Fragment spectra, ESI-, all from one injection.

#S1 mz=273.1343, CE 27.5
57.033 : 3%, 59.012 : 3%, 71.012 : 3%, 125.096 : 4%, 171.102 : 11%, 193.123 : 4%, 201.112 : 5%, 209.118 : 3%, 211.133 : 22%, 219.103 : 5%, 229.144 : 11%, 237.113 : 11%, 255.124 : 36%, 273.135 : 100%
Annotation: Losses from the precursor: H2O to 255.124, 2 H2O to 237.113, CO2 to 229.144, 3 H2O to 219.103.

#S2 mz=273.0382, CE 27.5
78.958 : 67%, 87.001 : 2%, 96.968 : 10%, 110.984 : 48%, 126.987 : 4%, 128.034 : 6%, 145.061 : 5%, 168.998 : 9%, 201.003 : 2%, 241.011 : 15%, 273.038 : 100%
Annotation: Likely formula C7H15O9P ([M-H]-, ion C7H14O9P-).

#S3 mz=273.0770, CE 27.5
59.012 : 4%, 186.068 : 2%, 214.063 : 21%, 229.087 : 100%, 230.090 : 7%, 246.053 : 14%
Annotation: Likely formula C15H14O5 ([M-H]-, ion C15H13O5-).

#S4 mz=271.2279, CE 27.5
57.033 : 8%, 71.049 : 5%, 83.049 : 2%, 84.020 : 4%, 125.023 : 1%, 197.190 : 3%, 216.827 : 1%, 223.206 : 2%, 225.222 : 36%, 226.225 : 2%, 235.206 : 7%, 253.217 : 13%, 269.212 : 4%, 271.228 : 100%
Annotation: Tentative composition C16H31O3-. The call may need more than this one scan.

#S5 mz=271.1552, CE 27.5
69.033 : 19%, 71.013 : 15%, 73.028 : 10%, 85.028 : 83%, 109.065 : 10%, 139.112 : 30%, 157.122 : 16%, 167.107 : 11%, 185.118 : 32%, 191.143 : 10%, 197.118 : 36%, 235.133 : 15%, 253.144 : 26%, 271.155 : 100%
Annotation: The ion is C14H23O5-.

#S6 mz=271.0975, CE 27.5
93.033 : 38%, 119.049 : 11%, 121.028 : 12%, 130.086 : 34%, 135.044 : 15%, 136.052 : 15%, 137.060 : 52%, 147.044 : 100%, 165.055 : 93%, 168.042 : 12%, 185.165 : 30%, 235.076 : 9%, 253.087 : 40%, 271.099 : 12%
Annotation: The ion is C16H15O4-.

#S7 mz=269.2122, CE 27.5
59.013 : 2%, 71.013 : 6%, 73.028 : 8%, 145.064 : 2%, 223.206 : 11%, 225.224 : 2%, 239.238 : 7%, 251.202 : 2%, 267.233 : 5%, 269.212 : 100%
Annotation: The ion is C16H29O3-.

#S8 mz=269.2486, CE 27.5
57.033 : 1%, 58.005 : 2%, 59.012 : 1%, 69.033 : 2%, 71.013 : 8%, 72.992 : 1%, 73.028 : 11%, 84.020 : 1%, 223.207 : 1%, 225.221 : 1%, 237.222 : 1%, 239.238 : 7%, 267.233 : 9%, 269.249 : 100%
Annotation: Tentative composition C17H33O2-. The call may need more than this one scan.

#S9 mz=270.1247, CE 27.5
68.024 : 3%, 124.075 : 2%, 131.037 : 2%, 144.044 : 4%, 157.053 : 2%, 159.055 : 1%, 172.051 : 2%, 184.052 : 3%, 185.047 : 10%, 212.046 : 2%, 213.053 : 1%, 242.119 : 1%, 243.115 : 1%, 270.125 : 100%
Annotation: Tentative composition C15H16N3O2-.

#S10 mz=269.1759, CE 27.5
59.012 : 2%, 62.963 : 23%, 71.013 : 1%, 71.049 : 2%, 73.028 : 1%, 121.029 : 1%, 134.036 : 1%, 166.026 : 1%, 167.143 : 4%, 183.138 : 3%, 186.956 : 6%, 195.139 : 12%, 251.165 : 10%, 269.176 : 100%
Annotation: The ion is C15H25O4-.

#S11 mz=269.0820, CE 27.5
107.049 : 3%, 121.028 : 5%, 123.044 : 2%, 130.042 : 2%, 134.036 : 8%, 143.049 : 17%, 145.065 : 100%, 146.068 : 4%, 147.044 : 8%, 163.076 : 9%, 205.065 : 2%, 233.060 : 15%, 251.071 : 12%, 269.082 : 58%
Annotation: Losses from the precursor: H2O to 251.071, 2 H2O to 233.060.

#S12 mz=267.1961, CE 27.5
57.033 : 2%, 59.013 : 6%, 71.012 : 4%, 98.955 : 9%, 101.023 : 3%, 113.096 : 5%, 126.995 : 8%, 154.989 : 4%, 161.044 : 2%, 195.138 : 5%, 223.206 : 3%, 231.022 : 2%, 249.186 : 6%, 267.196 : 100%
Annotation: Losses from the precursor: H2O to 249.186, CO2 to 223.206.

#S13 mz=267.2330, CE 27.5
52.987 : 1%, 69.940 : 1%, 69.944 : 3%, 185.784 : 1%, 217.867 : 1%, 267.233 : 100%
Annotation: The ion is C17H31O2-.

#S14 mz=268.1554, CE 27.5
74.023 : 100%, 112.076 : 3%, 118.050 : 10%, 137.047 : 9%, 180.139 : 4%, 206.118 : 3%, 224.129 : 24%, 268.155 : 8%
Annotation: Likely formula C14H23NO4 ([M-H]-, ion C14H22NO4-).

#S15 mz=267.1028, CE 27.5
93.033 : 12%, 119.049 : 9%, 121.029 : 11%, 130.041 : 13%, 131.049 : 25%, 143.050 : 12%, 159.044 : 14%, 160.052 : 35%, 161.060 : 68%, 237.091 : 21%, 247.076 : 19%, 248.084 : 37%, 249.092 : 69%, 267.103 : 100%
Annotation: The ion is C17H15O3-.

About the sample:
Organism listed for the study: Cucurbita moschata
Mass spectrometer: Q Exactive
Project: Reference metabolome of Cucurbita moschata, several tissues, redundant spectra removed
